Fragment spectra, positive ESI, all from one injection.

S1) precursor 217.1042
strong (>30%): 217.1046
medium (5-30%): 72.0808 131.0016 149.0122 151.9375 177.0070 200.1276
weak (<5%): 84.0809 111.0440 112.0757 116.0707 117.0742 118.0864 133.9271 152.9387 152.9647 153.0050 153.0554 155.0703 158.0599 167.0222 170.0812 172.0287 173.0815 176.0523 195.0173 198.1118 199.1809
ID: Ion formula probably C8H18NaO5+. The call may need more than this one scan. Retention 2.2 min.

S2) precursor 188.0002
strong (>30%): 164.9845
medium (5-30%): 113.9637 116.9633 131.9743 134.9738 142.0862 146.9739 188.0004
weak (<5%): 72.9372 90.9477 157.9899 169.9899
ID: Reads as inorganic or metal-containing ion. Retention 2.2 min.

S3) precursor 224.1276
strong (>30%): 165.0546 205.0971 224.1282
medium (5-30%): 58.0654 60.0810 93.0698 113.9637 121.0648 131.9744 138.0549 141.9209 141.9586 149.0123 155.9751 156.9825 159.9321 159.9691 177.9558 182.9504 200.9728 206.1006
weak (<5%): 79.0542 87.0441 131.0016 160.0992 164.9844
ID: Ion formula probably C12H18NO3+. A better scan would help confirm this. Some main peaks are unassigned, so the spectrum may be mixed. Retention 2.2 min.

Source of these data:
Organism: Equus quagga boehmi
Mass spectrometer: Q Exactive
Sample: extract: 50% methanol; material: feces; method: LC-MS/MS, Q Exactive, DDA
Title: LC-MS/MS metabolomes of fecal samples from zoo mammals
